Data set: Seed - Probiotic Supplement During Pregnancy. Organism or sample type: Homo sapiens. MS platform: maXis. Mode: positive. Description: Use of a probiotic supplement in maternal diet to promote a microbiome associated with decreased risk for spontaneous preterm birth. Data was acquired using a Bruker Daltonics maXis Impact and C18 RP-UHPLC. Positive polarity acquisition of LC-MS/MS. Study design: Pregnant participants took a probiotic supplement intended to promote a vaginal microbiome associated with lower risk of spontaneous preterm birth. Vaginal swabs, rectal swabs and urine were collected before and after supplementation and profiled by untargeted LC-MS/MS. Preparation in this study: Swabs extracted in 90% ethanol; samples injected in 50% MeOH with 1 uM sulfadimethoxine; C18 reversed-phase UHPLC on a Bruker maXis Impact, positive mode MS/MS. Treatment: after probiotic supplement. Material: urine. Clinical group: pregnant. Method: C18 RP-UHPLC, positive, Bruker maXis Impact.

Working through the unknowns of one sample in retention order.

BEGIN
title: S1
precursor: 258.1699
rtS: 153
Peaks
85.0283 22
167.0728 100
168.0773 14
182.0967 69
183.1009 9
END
Composition C13H24NO4+; not identified further. A better scan would help confirm this. Some main peaks are unassigned, so the spectrum may be mixed.

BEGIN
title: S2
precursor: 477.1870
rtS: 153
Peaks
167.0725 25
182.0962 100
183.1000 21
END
Formula candidates: C23H29N2O9+ 0.12.

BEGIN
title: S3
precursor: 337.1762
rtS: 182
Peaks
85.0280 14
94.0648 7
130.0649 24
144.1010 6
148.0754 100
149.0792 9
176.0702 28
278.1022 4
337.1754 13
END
Best ion formula, uncertain: C17H25N2O5+. Confidence 0.66.
Annotated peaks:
- 337.1754: precursor
- 278.1022: C14H16NO5+
- 176.0702: C10H10NO2+
- 148.0754: C9H10NO+
- 144.1010: C7H14NO2+
- 130.0649: C9H8N+
- 94.0648: C6H8N+
- 85.0280: C4H5O2+
Structure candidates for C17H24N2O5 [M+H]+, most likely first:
- C[N+](C)(C)CC(CC(=O)[O-])OC(=O)CCC(=O)Nc1ccccc1 (in silico) (0.14)
- other (0.86)

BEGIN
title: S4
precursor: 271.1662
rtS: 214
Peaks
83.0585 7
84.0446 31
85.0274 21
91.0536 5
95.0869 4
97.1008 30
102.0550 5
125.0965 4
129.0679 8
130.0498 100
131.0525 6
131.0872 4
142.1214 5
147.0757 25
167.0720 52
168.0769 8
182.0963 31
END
Likely formula C13H22N2O4 ([M+H]+, ion C13H23N2O4+). Likely class: Carboxylic acids and derivatives. Confidence 0.89.
Annotated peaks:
- 182.0963: C13H12N+
- 167.0720: C12H9N+•
- 147.0757: C5H11N2O3+
- 142.1214: C8H16NO+
- 130.0498: C5H8NO3+
- 125.0965: C8H13O+
- 102.0550: C4H8NO2+
- 97.1008: C7H13+
- 91.0536: C7H7+
- 85.0274: C4H5O2+
- 84.0446: C4H6NO+

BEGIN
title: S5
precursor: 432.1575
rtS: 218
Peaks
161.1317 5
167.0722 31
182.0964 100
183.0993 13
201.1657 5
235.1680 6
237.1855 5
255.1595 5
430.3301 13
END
Formula candidates: C21H26N3O5S+ 0.22.

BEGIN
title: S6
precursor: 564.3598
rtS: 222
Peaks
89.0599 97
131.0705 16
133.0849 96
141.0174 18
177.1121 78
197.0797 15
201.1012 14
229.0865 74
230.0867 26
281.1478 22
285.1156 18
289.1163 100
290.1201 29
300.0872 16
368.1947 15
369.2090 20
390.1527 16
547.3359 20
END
Best ion formula, uncertain: C24H54NO13+. Likely class: Organooxygen compounds. Confidence 0.90.
Annotated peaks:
- 289.1163: C12H19NO7+•
- 285.1156: C10H21O9+
- 230.0867: C6H16NO8+
- 229.0865: C14H13O3+
- 197.0797: C10H13O4+
- 177.1121: C8H17O4+
- 141.0174: C6H5O4+
- 133.0849: C6H13O3+
- 131.0705: C6H11O3+
- 89.0599: C4H9O2+

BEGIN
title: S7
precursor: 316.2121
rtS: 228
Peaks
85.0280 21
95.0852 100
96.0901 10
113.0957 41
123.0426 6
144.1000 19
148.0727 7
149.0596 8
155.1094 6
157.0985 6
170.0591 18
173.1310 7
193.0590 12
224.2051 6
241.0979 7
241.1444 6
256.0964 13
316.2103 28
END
Best ion formula, uncertain: C16H30NO5+. Confidence 0.69.
Annotated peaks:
- 316.2103: precursor
- 241.1444: C13H21O4+
- 173.1310: C13H17+
- 149.0596: C9H9O2+
- 123.0426: C7H7O2+
- 113.0957: C7H13O+
- 95.0852: C7H11+
- 85.0280: C4H5O2+

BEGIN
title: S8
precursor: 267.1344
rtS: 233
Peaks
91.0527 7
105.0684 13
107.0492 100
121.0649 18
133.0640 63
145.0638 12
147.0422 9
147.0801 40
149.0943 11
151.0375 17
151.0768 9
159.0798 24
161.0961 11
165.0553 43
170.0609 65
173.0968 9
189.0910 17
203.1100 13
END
Best ion formula, uncertain: C13H19N2O4+. The call may need more than this one scan. Confidence 0.69.
Annotated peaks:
- 189.0910: C12H13O2+
- 173.0968: C12H13O+
- 170.0609: C11H8NO+
- 165.0553: C9H9O3+
- 161.0961: C11H13O+
- 159.0798: C11H11O+
- 151.0375: C8H7O3+
- 147.0801: C10H11O+
- 145.0638: C10H9O+
- 133.0640: C9H9O+
- 121.0649: C8H9O+
- 107.0492: C7H7O+
- 105.0684: C8H9+

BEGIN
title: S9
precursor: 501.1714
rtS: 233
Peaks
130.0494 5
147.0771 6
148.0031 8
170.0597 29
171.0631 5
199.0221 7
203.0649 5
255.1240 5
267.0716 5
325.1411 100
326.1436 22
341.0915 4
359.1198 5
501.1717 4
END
Likely formula C24H30O10 ([M+Na]+, ion C24H30NaO10+). Likely class: Lignan glycosides. Another ion of the same compound would help confirm this. Confidence 0.89.
Annotated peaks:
- 501.1717: precursor
- 325.1411: C18H22NaO4+
- 267.0716: C9H15O9+
- 255.1240: C13H19O5+
- 147.0771: C8H12NaO+

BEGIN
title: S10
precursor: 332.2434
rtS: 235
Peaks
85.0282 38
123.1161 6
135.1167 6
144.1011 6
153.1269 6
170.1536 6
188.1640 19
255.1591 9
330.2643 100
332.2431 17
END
Low-mass fragments fit 123.1161 C9H15+, 85.0282 C4H5O2+.

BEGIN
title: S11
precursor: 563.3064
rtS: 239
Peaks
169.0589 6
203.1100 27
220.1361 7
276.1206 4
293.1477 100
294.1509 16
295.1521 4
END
Best ion formula, uncertain: C26H44N4NaO8+. Confidence 0.65.
Annotated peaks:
- 203.1100: C5H16N4NaO3+
- 169.0589: C5H10N2NaO3+

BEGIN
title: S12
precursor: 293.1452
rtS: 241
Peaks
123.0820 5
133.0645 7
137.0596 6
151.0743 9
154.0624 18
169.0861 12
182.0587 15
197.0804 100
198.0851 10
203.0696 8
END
A weak lead: FA 8:1 amide of glutamine, C13H22N2O4, [M+Na]+. A better scan would help confirm this. Confidence 0.50.
Annotated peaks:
- 197.0804: C10H13O4+
- 169.0861: C9H13O3+
- 151.0743: C9H11O2+
- 137.0596: C8H9O2+
- 133.0645: C9H9O+

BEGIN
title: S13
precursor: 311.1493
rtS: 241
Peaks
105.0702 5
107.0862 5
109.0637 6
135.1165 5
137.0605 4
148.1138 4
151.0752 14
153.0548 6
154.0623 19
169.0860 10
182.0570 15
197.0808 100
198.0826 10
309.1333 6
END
Likely formula C16H22O6 ([M+H]+, ion C16H23O6+). Confidence 0.73.
Annotated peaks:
- 197.0808: C10H13O4+
- 182.0570: C9H10O4+•
- 169.0860: C9H13O3+
- 154.0623: C8H10O3+•
- 153.0548: C8H9O3+
- 151.0752: C9H11O2+
- 137.0605: C8H9O2+
- 135.1165: C10H15+
- 109.0637: C7H9O+
- 107.0862: C8H11+
- 105.0702: C8H9+
Structure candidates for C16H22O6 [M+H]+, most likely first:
- COC1=C(OC)C(=O)C(CCC(C)CCC(=O)O)=C(C)C1=O (0.22)
- COc1c(O)c(C)c2c(c1OC)OC(C)(CCC(=O)O)CC2 (0.14)
- other (0.64)

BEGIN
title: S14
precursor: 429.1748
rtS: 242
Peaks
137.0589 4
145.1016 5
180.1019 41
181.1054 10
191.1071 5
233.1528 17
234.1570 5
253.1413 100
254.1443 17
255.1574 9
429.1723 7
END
Best ion formula, uncertain: C18H30NaO10+. Another ion of the same compound would help confirm this. Confidence 0.65.
Annotated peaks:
- 429.1723: precursor
- 253.1413: C12H22NaO4+
- 233.1528: C15H21O2+
- 191.1071: C12H15O2+
- 145.1016: C11H13+
- 137.0589: C8H9O2+

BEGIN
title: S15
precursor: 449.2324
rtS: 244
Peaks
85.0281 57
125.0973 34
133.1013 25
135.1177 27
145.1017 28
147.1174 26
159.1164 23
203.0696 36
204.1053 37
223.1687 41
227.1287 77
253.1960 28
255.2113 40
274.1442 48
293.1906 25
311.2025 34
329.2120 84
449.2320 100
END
Low-mass fragments fit 159.1164 C12H15+, 147.1174 C11H15+, 145.1017 C11H13+, 135.1177 C10H15+, 133.1013 C10H13+, 85.0281 C4H5O2+.

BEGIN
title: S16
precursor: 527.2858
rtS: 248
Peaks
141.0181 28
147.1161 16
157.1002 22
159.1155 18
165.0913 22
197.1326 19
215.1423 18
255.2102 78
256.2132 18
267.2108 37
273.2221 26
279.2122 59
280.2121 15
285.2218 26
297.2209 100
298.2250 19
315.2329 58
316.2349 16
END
Likely formula C27H42O10 ([M+H]+, ion C27H43O10+). Likely class: Steroids and steroid derivatives. Confidence 0.87.
Annotated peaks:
- 315.2329: C21H31O2+
- 297.2209: C21H29O+
- 285.2218: C20H29O+
- 279.2122: C21H27+
- 273.2221: C19H29O+
- 267.2108: C20H27+
- 255.2102: C19H27+
- 215.1423: C15H19O+
- 197.1326: C15H17+
- 165.0913: C10H13O2+
- 159.1155: C12H15+
- 157.1002: C12H13+
- 147.1161: C11H15+
- 141.0181: C6H5O4+

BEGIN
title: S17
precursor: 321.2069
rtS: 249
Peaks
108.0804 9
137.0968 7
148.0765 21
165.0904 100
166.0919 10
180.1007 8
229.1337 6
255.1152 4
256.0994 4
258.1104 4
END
[M+H]+ of C19H28O4; best candidate, uncertain: 5'-Carboxy-alpha-chromanol, Cc1c(C)c2c(c(C)c1O)CCC(C)(CCCC(C)C(=O)O)O2. Likely class: Benzopyrans. Confidence 0.62.
Annotated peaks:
- 165.0904: C10H13O2+
- 137.0968: C9H13O+
Structure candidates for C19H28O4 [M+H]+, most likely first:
- 5'-Carboxy-alpha-chromanol, Cc1c(C)c2c(c(C)c1O)CCC(C)(CCCC(C)C(=O)O)O2 (0.62)
- Cc1c(C)c2c(c(C)c1O)CCC(C)(CCC(=O)OC(C)C)O2 (0.05)
- other (0.33)

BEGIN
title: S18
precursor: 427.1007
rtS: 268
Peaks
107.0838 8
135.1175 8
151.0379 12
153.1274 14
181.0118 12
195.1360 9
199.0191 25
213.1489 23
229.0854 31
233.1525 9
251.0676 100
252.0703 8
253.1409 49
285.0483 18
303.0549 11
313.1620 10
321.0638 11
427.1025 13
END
Best ion formula, uncertain: C20H20NaO9+. Confidence 0.55.
Annotated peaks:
- 427.1025: precursor
- 251.0676: C14H12NaO3+
- 229.0854: C14H13O3+
- 181.0118: C8H5O5+
- 151.0379: C8H7O3+
- 135.1175: C10H15+

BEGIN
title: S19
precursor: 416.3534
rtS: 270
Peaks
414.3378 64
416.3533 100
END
Composition C27H46NO2+; not identified further.

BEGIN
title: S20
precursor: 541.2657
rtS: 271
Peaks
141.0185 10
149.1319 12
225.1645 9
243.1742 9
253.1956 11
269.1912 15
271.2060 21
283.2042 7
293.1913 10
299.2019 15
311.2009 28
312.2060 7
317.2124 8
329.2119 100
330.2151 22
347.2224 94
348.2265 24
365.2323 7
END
Tentatively CC12CCC(OC3OC(C(=O)O)C(O)C(O)C3O)CC1CCC1C2C(=O)CC2(C)C1CCC2(O)C(=O)CO or a related isomer (C27H40O11, [M+H]+). Likely class: Steroids and steroid derivatives. Confidence 0.52.
Annotated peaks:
- 365.2323: C21H33O5+
- 347.2224: C21H31O4+
- 329.2119: C21H29O3+
- 317.2124: C20H29O3+
- 311.2009: C21H27O2+
- 299.2019: C20H27O2+
- 293.1913: C21H25O+
- 283.2042: C20H27O+
- 271.2060: C19H27O+
- 269.1912: C19H25O+
- 253.1956: C19H25+
- 243.1742: C17H23O+
- 225.1645: C17H21+
- 149.1319: C11H17+
- 141.0185: C6H5O4+
Structure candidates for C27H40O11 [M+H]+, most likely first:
- CC12CCC(OC3OC(C(=O)O)C(O)C(O)C3O)CC1CCC1C2C(=O)CC2(C)C1CCC2(O)C(=O)CO (0.33)
- CC12CCC(O)CC1CCC1C2C(=O)CC2(C)C1CCC2(O)C(=O)COC1OC(C(=O)O)C(O)C(O)C1O (0.23)
- other (0.44)

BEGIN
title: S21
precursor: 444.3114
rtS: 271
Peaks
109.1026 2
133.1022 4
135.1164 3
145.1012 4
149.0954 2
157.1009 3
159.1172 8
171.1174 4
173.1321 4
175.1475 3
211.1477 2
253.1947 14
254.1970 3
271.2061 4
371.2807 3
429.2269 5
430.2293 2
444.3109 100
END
Best ion formula, uncertain: C27H42NO4+. Confidence 0.69.
Annotated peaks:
- 444.3109: precursor
- 371.2807: C24H37NO2+•
- 271.2061: C19H27O+
- 253.1947: C19H25+
- 211.1477: C16H19+
- 175.1475: C13H19+
- 173.1321: C13H17+
- 171.1174: C13H15+
- 159.1172: C12H15+
- 157.1009: C12H13+
- 149.0954: C10H13O+
- 145.1012: C11H13+
- 135.1164: C10H15+

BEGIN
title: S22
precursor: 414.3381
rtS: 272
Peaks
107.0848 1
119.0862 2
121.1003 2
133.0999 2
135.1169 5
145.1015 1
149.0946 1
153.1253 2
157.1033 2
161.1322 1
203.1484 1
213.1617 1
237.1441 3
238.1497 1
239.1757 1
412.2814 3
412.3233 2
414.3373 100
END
Best ion formula, uncertain: C27H44NO2+. Confidence 0.66.
Annotated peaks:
- 414.3373: precursor
- 213.1617: C16H21+
- 161.1322: C12H17+
- 149.0946: C10H13O+
- 145.1015: C11H13+
- 135.1169: C10H15+
- 133.0999: C10H13+
- 121.1003: C9H13+
- 119.0862: C9H11+
- 107.0848: C8H11+
Structure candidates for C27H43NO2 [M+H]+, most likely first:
- Solasodine, CC1CCC2(NC1)OC1CC3C4CC=C5CC(O)CCC5(C)C4CCC3(C)C1C2C (0.19)
- other (0.81)

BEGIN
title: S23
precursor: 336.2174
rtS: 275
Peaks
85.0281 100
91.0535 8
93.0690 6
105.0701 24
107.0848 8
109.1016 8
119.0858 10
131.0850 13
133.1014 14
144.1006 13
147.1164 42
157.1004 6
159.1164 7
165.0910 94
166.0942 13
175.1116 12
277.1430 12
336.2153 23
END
Formula candidates: C19H30NO4+ 0.84. If C19H30NO4+: peaks explained: 277.1430 C16H21O4+, 175.1116 C12H15O+, 165.0910 C10H13O2+, 159.1164 C12H15+, 157.1004 C12H13+, 147.1164 C11H15+, 144.1006 C7H14NO2+, 133.1014 C10H13+, 131.0850 C10H11+, 119.0858 C9H11+, 109.1016 C8H13+, 107.0848 C8H11+, 105.0701 C8H9+, 93.0690 C7H9+, 91.0535 C7H7+, 85.0281 C4H5O2+. Losses from the precursor: C3H9N to 277.1430.

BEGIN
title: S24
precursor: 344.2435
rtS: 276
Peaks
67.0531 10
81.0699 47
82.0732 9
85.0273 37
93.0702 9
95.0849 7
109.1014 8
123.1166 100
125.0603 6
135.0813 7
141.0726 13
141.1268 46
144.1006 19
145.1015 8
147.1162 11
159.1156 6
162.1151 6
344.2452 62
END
Likely formula C18H33NO5 ([M+H]+, ion C18H34NO5+). Confidence 0.81.
Annotated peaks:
- 344.2452: precursor
- 159.1156: C12H15+
- 147.1162: C11H15+
- 144.1006: C7H14NO2+
- 141.1268: C9H17O+
- 135.0813: C9H11O+
- 125.0603: C7H9O2+
- 123.1166: C9H15+
- 109.1014: C8H13+
- 95.0849: C7H11+
- 93.0702: C7H9+
- 85.0273: C4H5O2+
- 81.0699: C6H9+
- 67.0531: C5H7+

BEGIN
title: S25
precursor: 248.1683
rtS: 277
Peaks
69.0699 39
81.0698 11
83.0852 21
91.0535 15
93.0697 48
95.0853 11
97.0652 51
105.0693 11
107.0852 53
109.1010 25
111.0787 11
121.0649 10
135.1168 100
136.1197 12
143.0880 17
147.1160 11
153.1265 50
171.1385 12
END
Formula candidates: C12H26NO2S+ 0.83. If C12H26NO2S+: main product ions: 171.1385 C10H19O2+, 153.1265 C10H17O+, 147.1160 C11H15+, 143.0880 C8H15S+, 135.1168 C10H15+, 121.0649 C8H9O+, 109.1010 C8H13+, 107.0852 C8H11+, 105.0693 C8H9+, 97.0652 C6H9O+, 95.0853 C7H11+, 93.0697 C7H9+, 91.0535 C7H7+, 83.0852 C6H11+, 81.0698 C6H9+, 69.0699 C5H9+.
